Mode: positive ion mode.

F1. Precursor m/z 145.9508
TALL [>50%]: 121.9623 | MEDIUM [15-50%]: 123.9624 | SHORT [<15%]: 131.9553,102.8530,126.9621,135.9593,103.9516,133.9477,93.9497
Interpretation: Reads as inorganic or metal-containing ion. (p = 0.80). Retention time: 449 s.

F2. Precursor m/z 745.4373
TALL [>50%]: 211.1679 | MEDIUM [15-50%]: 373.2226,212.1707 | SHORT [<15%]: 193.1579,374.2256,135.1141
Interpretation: Tentative composition C38H65O14+. (p = 0.88). Retention time: 167 s.
Fragment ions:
  193.1579 = C13H21O+
  211.1679 = C13H23O2+
  373.2226 = C19H33O7+
Possible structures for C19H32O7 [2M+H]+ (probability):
  14% CC1=CC(=O)CC(C)(C)C1CCC(C)OC1OC(CO)C(O)C(O)C1O
  86% other

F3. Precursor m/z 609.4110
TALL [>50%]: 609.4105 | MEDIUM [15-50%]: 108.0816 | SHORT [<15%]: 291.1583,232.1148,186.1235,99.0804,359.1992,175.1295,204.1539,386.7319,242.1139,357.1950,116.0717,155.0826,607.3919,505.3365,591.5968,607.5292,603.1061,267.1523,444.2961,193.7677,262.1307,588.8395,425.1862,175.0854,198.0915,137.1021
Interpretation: Low-mass fragments fit 116.0717 C5H10NO2+, 108.0816 C7H10N+. Retention time: 417 s.

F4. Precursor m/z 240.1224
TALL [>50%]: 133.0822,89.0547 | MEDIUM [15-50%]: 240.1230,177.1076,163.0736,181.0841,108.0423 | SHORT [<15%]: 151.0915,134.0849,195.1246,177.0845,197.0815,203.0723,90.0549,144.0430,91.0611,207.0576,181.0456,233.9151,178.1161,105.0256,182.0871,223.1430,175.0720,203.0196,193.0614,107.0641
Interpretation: Tentative composition C10H19NNaO4+. This ion alone may not settle the call. Retention time: 117 s.

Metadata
Species: Homo sapiens
Mass spectrometer: maXis
Clinical group: healthy
Material: skin
Study: DrugMetabolism
Keywords: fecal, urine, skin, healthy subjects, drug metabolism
